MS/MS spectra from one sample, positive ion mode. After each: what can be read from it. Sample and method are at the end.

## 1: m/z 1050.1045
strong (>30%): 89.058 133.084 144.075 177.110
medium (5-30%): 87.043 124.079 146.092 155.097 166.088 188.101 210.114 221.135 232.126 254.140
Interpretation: Fragments with one fitting formula: 89.058 C4H9O2+, 87.043 C4H7O2+. Often a marker: 89.058 (polyethylene glycol unit); isomers are possible. No confident formula. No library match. RT 296 s.

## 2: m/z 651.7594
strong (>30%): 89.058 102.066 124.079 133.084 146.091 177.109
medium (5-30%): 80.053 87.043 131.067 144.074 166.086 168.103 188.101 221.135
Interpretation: Fragments with one fitting formula: 89.058 C4H9O2+, 87.043 C4H7O2+. Often a marker: 89.058 (polyethylene glycol unit); isomers are possible. No confident formula. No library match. RT 303 s.

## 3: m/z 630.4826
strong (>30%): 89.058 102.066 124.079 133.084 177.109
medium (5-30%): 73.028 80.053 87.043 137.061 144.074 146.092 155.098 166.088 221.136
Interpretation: Fragments with one fitting formula: 89.058 C4H9O2+, 87.043 C4H7O2+, 73.028 C3H5O2+. Often a marker: 89.058 (polyethylene glycol unit); isomers are possible. No confident formula. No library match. RT 306 s.

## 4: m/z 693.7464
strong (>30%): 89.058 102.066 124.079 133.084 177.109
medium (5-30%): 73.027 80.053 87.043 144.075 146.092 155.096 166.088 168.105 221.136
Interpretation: Fragments with one fitting formula: 89.058 C4H9O2+, 87.043 C4H7O2+, 73.027 C3H5O2+. Often a marker: 89.058 (polyethylene glycol unit); isomers are possible. No confident formula. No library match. RT 297 s.

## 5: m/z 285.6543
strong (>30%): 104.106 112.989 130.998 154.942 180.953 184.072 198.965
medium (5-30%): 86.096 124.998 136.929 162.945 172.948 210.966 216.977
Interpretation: No confident formula. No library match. RT 371 s.

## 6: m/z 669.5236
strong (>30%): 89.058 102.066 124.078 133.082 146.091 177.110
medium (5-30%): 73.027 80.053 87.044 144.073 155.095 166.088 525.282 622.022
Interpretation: Fragments with one fitting formula: 89.058 C4H9O2+, 87.044 C4H7O2+, 73.027 C3H5O2+. Often a marker: 89.058 (polyethylene glycol unit); isomers are possible. No confident formula. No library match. RT 305 s.

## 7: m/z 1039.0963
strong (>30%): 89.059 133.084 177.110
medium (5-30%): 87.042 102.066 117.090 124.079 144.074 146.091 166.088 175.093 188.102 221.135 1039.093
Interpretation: Fragments with one fitting formula: 89.059 C4H9O2+, 87.042 C4H7O2+. Often a marker: 89.059 (polyethylene glycol unit); isomers are possible. No confident formula. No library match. RT 296 s.

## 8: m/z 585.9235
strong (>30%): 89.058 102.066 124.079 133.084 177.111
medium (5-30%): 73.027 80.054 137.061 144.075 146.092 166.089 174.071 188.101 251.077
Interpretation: Fragments with one fitting formula: 89.058 C4H9O2+, 73.027 C3H5O2+. Often a marker: 89.058 (polyethylene glycol unit); isomers are possible. No confident formula. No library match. RT 298 s.

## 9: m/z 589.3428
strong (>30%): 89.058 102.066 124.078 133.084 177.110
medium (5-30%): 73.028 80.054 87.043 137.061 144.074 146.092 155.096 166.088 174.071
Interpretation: Fragments with one fitting formula: 89.058 C4H9O2+, 87.043 C4H7O2+, 73.028 C3H5O2+. Often a marker: 89.058 (polyethylene glycol unit); isomers are possible. No confident formula. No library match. RT 300 s.

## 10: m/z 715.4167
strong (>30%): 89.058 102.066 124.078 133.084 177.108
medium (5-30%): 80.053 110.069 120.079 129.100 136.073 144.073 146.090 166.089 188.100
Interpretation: Fragments with one fitting formula: 89.058 C4H9O2+. Often a marker: 89.058 (polyethylene glycol unit); isomers are possible. No confident formula. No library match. RT 299 s.

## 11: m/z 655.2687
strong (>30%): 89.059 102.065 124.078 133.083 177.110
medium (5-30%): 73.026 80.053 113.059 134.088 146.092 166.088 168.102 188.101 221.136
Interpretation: Fragments with one fitting formula: 89.059 C4H9O2+, 73.026 C3H5O2+. Often a marker: 89.059 (polyethylene glycol unit); isomers are possible. No confident formula. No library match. RT 304 s.

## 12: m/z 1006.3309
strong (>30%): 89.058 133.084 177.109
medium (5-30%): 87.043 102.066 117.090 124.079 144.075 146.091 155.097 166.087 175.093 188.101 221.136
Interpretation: Fragments with one fitting formula: 89.058 C4H9O2+, 87.043 C4H7O2+. Often a marker: 89.058 (polyethylene glycol unit); isomers are possible. No confident formula. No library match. RT 295 s.

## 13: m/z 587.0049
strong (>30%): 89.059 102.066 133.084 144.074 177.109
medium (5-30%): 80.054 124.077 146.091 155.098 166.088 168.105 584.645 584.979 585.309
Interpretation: Fragments with one fitting formula: 89.059 C4H9O2+. Often a marker: 89.059 (polyethylene glycol unit); isomers are possible. No confident formula. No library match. RT 260 s.

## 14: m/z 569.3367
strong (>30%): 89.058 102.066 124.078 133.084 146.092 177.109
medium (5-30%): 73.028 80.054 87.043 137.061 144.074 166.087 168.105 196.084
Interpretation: Fragments with one fitting formula: 89.058 C4H9O2+, 87.043 C4H7O2+, 73.028 C3H5O2+. Often a marker: 89.058 (polyethylene glycol unit); isomers are possible. No confident formula. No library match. RT 298 s.

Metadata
Organism or sample type: Homo sapiens
Instrument: impact
Sample: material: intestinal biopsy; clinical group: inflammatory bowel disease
Keywords: IBD, Biopsy, GNPS, metabolomics
